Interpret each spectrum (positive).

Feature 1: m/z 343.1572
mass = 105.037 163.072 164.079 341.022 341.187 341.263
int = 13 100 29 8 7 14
Tentative composition C20H23O5+. This scan alone may not settle the call. Some main peaks are unassigned, so the spectrum may be mixed. RT 9.7 min.

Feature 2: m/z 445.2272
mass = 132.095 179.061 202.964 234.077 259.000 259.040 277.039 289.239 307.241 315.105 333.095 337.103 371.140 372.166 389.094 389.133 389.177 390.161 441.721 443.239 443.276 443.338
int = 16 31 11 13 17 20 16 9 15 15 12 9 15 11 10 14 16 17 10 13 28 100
Tentative composition C20H39NaO7P+. This scan alone may not settle the call. RT 9.9 min.

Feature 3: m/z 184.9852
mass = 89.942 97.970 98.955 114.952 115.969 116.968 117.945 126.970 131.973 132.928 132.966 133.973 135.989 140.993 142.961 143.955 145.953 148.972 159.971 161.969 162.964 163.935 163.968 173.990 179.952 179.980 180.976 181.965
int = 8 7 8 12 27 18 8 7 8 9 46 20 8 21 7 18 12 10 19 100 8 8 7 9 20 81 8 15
Reads as inorganic or metal-containing ion. RT 10.0 min.

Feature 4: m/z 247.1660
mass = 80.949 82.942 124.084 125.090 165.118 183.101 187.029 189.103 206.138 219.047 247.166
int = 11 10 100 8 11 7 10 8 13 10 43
Ion formula C12H19N6+; adduct and structure open. This scan alone may not settle the call. Some main peaks are unassigned, so the spectrum may be mixed. RT 9.9 min.

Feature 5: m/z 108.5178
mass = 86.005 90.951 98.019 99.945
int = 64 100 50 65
Reads as inorganic or metal-containing ion. This scan alone may not settle the call. RT 10.0 min.

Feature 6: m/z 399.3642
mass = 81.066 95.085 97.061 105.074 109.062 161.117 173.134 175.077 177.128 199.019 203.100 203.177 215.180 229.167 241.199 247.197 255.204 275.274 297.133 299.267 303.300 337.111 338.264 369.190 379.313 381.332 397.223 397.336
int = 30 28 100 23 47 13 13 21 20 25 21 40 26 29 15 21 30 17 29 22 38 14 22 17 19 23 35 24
Tentative composition C28H47O+. The call may need more than this one scan. RT 9.6 min.

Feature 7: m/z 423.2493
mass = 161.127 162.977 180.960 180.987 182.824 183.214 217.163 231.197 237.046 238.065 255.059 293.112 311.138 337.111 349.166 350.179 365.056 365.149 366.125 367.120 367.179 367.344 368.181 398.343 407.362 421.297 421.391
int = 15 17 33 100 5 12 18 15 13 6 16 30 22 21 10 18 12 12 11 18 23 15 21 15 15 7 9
C20H40O7P+; most likely C20H39O7P as [M+H]+. No structure assigned. Some main peaks are unassigned, so the spectrum may be mixed. RT 9.6 min.

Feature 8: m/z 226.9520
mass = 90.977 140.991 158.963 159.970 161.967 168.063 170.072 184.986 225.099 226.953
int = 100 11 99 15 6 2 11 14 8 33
Reads as inorganic or metal-containing ion. RT 9.9 min.

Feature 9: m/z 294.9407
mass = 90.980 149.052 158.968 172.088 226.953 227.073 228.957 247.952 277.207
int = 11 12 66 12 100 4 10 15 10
Reads as inorganic or metal-containing ion. RT 10.0 min.

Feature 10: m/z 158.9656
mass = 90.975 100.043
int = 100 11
Reads as inorganic or metal-containing ion. This scan alone may not settle the call. RT 9.9 min.

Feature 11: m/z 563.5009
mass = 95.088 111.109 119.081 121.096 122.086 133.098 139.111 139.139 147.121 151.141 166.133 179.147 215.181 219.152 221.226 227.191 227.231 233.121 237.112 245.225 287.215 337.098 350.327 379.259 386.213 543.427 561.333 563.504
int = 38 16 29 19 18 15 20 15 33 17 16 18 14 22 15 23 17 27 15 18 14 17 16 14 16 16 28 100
Tentative composition C36H67O4+. This scan alone may not settle the call. Some main peaks are unassigned, so the spectrum may be mixed. RT 9.5 min.

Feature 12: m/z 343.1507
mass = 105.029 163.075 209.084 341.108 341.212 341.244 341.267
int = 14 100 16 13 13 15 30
Tentative composition C20H23O5+. This scan alone may not settle the call. RT 9.7 min.

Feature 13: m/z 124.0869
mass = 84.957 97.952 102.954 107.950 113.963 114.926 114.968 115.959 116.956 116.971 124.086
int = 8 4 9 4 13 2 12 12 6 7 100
Tentative composition C6H10N3+. This scan alone may not settle the call. RT 10.0 min.

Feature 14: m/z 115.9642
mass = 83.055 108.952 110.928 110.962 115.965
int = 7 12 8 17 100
Reads as inorganic or metal-containing ion. This scan alone may not settle the call. RT 10.0 min.

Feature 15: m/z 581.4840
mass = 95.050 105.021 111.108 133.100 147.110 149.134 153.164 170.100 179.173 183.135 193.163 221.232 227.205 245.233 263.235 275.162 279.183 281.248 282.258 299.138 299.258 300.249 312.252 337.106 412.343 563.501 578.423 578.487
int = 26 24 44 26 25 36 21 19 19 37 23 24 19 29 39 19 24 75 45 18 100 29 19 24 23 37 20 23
Fragments with one fitting formula: 153.164 C11H21+, 149.134 C11H17+. RT 9.5 min.

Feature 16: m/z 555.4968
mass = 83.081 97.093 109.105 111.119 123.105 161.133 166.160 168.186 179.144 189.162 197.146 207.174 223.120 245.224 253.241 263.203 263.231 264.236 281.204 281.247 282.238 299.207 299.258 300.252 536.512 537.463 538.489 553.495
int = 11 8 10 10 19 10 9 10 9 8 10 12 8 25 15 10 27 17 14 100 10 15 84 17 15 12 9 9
Tentative composition C34H67O5+. RT 9.5 min.
Annotated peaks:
111.119: C8H15+
161.133: C12H17+
179.144: C12H19O+
189.162: C14H21+
207.174: C14H23O+
245.224: C18H29+
263.203: C17H27O2+
281.247: C18H33O2+
299.258: C18H35O3+

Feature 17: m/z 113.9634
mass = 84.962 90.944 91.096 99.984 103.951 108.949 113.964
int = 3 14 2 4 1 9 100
Reads as inorganic or metal-containing ion. This scan alone may not settle the call. RT 10.0 min.

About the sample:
Source: Homo sapiens
Mass spectrometer: maXis
Preparation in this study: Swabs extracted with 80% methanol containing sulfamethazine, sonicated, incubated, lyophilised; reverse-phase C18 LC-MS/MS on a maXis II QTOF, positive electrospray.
Material: skin swab
Clinical group: deceased
Treatment: decomposition of donor body outdoors
Method: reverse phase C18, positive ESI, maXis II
Extract: 80% methanol
Study: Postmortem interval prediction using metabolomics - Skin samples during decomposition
